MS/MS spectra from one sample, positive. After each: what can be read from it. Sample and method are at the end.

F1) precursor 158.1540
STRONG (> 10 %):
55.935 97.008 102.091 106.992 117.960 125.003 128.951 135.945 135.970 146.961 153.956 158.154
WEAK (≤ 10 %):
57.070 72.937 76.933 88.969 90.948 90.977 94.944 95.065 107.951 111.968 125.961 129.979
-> Mass differences fit C4H8 to 102.091. Ion C9H20NO+, likely [M+H]+ of C9H19NO; structure open. Some main peaks are unassigned, so the spectrum may be mixed. Retention time: 344 s.

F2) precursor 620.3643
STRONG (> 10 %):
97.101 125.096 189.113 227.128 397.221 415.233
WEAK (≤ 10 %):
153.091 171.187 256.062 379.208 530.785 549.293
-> Tentative composition C30H54NO12+. Retention time: 334 s.

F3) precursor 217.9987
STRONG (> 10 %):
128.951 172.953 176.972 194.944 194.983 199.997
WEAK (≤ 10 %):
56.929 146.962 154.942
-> Reads as inorganic or metal-containing ion. (p = 0.80). Retention time: 100 s.

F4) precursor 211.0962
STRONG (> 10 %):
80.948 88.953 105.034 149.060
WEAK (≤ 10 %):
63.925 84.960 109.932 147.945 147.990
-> Tentative composition C11H15O4+. Another ion of the same compound would help confirm this. (p = 0.84). Retention time: 349 s.

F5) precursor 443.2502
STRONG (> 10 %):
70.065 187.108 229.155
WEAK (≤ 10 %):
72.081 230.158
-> Ion C20H35N4O7+, likely [M+H]+ of C20H34N4O7; structure open. A better scan would help confirm this. (p = 0.90). Retention time: 154 s.

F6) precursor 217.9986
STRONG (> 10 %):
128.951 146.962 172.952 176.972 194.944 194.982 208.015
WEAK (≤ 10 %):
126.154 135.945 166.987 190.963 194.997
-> Reads as inorganic or metal-containing ion. (p = 0.80). Retention time: 69 s.

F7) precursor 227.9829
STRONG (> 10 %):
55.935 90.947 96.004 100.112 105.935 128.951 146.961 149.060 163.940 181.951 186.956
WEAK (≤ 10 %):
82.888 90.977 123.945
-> Reads as inorganic or metal-containing ion. (p = 0.80). Retention time: 72 s.

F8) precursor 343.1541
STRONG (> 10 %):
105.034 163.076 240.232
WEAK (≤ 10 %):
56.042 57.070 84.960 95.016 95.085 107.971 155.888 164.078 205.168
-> [M+H]+ of C20H22O5; probably Di(propylene glycol) dibenzoate, CC(COCC(C)OC(=O)c1ccccc1)OC(=O)c1ccccc1 or a near isomer. (p = 0.82). Retention time: 299 s.
Chance of each structure for C20H22O5 [M+H]+: Di(propylene glycol) dibenzoate, CC(COCC(C)OC(=O)c1ccccc1)OC(=O)c1ccccc1, p=0.30; 2-(2-benzoyloxypropoxy)propyl benzoate, CC(COC(=O)c1ccccc1)OCC(C)OC(=O)c1ccccc1, p=0.11; 3-(3-benzoyloxypropoxy)propyl benzoate, O=C(OCCCOCCCOC(=O)c1ccccc1)c1ccccc1, p=0.10; 2-(1-benzoyloxypropan-2-yloxy)propyl benzoate, CC(COC(=O)c1ccccc1)OC(C)COC(=O)c1ccccc1, p=0.09; something else, p=0.40

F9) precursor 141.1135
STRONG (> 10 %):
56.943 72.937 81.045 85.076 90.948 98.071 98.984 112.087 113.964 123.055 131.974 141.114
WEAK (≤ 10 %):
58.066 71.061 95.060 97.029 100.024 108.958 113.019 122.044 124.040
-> Composition C6H13N4+; not identified further. Some main peaks are unassigned, so the spectrum may be mixed. Retention time: 19 s.

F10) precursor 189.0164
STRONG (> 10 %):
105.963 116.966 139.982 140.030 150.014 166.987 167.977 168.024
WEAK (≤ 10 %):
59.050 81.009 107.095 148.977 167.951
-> Reads as inorganic or metal-containing ion. (p = 0.80). Retention time: 229 s.

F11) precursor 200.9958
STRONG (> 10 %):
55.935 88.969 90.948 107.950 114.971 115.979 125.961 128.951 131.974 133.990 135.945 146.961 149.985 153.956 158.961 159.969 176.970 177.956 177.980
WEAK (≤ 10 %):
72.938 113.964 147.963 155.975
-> Reads as inorganic or metal-containing ion. (p = 0.80). Retention time: 192 s.

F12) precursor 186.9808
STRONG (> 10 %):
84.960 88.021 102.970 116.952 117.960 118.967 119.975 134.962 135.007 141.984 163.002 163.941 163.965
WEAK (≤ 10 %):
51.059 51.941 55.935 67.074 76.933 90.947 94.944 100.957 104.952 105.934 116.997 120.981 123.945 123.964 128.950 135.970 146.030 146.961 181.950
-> Reads as inorganic or metal-containing ion. (p = 0.80). Retention time: 351 s.

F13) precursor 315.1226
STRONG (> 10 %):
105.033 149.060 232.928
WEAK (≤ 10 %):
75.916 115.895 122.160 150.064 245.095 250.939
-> [M+H]+ of C18H18O5, probably Diethylene glycol dibenzoate, O=C(OCCOCCOC(=O)c1ccccc1)c1ccccc1. (p = 0.82). Retention time: 218 s.
Chance of each structure for C18H18O5 [M+H]+: Diethylene glycol dibenzoate, O=C(OCCOCCOC(=O)c1ccccc1)c1ccccc1, p=0.82; something else, p=0.18

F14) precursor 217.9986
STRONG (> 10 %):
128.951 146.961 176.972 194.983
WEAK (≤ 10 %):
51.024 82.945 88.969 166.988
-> Reads as inorganic or metal-containing ion. (p = 0.80). Retention time: 223 s.

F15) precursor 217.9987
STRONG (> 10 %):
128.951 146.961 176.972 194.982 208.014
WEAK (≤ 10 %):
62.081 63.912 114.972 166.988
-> Reads as inorganic or metal-containing ion. (p = 0.80). Retention time: 286 s.

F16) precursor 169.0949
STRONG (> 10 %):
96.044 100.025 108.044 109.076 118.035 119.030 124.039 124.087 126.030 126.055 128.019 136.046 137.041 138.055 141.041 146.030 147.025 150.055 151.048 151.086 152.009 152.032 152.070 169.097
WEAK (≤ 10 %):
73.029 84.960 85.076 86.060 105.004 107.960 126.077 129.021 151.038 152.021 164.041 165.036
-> Mass differences fit NH3 to 152.070. Composition C8H13N2O2+; not identified further. A better scan would help confirm this. Retention time: 16 s.

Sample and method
Mass spectrometer: Q Exactive
Sample metadata: run type: blank
Data set: SEED - Saliva Dataset
Repository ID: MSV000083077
